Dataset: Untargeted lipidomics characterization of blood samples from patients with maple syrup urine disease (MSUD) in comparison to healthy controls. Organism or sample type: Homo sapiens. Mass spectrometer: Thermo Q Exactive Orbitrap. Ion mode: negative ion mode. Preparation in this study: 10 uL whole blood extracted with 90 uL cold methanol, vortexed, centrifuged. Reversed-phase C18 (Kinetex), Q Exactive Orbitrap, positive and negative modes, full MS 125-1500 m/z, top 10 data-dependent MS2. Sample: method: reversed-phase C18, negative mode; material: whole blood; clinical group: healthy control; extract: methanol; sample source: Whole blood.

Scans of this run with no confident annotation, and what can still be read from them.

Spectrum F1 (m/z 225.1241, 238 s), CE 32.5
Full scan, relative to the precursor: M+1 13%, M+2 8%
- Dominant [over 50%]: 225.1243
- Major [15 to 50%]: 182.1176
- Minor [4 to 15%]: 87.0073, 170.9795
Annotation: C11H17N2O3-; most likely C11H18N2O3 as [M-H]-. No structure assigned. Class: Diazines. A better scan would help confirm this.
Chance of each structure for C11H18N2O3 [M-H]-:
  pentobarbital, CCCC(C)C1(CC)C(=O)NC(=O)NC1=O, p=0.24
  Amobarbital, CCC1(CCC(C)C)C(=O)N=C(O)NC1=O, p=0.18
  5-ethyl-5-pentan-3-yl-1,3-diazinane-2,4,6-trione, CCC(CC)C1(CC)C(=O)NC(=O)NC1=O, p=0.05
  5-ethyl-5-pentyl-1,3-diazinane-2,4,6-trione, CCCCCC1(CC)C(=O)NC(=O)NC1=O, p=0.05
  5-butyl-5-propyl-1,3-diazinane-2,4,6-trione, CCCCC1(CCC)C(=O)NC(=O)NC1=O, p=0.03
  none of these, p=0.45
Fragment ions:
  225.1243 = precursor
  182.1176 = C10H16NO2- (loss of HNCO)

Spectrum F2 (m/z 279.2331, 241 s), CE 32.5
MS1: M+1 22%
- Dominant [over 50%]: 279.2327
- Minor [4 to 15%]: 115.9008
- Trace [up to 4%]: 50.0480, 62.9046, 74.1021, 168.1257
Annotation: Best ion formula, uncertain: C18H31O2-.

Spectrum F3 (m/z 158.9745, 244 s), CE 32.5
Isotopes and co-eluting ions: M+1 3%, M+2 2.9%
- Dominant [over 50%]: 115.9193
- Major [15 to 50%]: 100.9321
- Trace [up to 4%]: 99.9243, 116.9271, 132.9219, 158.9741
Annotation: Reads as inorganic or metal-containing ion.

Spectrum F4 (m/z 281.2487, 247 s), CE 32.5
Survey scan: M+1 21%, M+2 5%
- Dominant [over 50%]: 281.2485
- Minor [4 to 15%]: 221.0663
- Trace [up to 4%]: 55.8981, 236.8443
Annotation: Composition C18H33O2-; not identified further.

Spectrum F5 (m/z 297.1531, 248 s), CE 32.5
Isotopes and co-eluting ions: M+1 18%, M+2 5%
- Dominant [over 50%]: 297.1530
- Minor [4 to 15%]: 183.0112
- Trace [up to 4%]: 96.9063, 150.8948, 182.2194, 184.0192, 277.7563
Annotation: Best ion formula, uncertain: C16H25O3S-.
Chance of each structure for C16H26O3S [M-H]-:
  4-decan-3-ylbenzenesulfonic acid, CCCCCCCC(CC)c1ccc(S(=O)(=O)O)cc1, p=0.11
  4-decylbenzenesulfonic acid, CCCCCCCCCCc1ccc(S(=O)(=O)O)cc1, p=0.04
  none of these, p=0.85
Fragment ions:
  297.1530 = precursor
  183.0112 = C8H7O3S- (loss of C8H18)

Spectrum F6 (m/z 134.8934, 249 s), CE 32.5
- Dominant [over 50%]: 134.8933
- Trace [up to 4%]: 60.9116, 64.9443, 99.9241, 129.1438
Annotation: Reads as inorganic or metal-containing ion.

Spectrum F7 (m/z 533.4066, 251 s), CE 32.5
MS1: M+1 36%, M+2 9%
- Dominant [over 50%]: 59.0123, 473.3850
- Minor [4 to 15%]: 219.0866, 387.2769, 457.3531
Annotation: Precursor loses C2H4O2 to 473.3850. Candidate ion formulas, none certain: C30H53N4O4- (score 0.10, explains 87%). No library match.

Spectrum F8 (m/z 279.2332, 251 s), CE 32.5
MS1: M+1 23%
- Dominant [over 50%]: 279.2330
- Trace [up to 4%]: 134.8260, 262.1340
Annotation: Best ion formula, uncertain: C18H31O2-. A better scan would help confirm this.

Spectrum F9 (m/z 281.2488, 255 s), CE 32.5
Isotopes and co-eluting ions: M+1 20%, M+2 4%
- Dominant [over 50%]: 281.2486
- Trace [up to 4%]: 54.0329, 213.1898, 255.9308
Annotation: Composition C18H33O2-; not identified further.

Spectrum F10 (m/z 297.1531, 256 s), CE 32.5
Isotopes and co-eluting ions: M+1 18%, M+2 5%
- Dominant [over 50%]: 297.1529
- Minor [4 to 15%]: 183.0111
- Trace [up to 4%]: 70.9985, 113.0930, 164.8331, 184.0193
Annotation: C16H25O3S-; most likely C16H26O3S as [M-H]-. No structure assigned.
Chance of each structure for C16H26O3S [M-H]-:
  4-decan-3-ylbenzenesulfonic acid, CCCCCCCC(CC)c1ccc(S(=O)(=O)O)cc1, p=0.19
  4-decylbenzenesulfonic acid, CCCCCCCCCCc1ccc(S(=O)(=O)O)cc1, p=0.04
  4-(7-methylnonan-3-yl)benzenesulfonic acid, CCC(C)CCCC(CC)c1ccc(S(=O)(=O)O)cc1, p=0.04
  none of these, p=0.73
Fragment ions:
  297.1529 = precursor
  183.0111 = C8H7O3S- (loss of C8H18)

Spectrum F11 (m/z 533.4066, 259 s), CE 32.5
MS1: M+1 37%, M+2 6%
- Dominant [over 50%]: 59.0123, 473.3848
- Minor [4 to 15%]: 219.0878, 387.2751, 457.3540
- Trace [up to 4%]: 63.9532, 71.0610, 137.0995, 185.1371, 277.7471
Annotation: Precursor loses C2H4O2 to 473.3848. Candidate ion formulas, none certain: C30H53N4O4- (score 0.53, explains 81%). Top candidate: [M-H]- of C30H54N4O4. Under C30H53N4O4-: fragment formulas: 473.3848 C28H49N4O2-, 457.3540 C27H45N4O2-, 387.2751 C22H35N4O2-, 219.0878 C10H11N4O2-. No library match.

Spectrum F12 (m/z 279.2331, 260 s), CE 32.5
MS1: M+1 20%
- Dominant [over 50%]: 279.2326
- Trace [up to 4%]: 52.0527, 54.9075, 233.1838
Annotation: Best ion formula, uncertain: C18H31O2-.

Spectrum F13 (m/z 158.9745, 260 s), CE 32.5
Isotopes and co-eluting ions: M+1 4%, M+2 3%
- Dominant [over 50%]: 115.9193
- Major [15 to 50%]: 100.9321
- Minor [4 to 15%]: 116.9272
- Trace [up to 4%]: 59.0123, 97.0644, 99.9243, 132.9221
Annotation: Reads as inorganic or metal-containing ion.

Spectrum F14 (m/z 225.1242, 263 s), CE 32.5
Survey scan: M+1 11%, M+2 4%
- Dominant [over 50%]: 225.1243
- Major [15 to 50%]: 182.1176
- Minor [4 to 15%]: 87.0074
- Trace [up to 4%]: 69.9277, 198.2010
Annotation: C11H17N2O3-; most likely C11H18N2O3 as [M-H]-. No structure assigned. Class: Diazines. A better scan would help confirm this.
Chance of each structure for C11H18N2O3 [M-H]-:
  pentobarbital, CCCC(C)C1(CC)C(=O)NC(=O)NC1=O, p=0.24
  Amobarbital, CCC1(CCC(C)C)C(=O)N=C(O)NC1=O, p=0.18
  5-ethyl-5-pentan-3-yl-1,3-diazinane-2,4,6-trione, CCC(CC)C1(CC)C(=O)NC(=O)NC1=O, p=0.05
  5-ethyl-5-pentyl-1,3-diazinane-2,4,6-trione, CCCCCC1(CC)C(=O)NC(=O)NC1=O, p=0.05
  5-butyl-5-propyl-1,3-diazinane-2,4,6-trione, CCCCC1(CCC)C(=O)NC(=O)NC1=O, p=0.03
  none of these, p=0.45
Fragment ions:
  225.1243 = precursor
  182.1176 = C10H16NO2- (loss of HNCO)

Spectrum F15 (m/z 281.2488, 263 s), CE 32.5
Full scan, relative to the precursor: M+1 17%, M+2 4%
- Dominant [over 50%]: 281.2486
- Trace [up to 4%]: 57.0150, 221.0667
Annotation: Composition C18H33O2-; not identified further. A better scan would help confirm this.
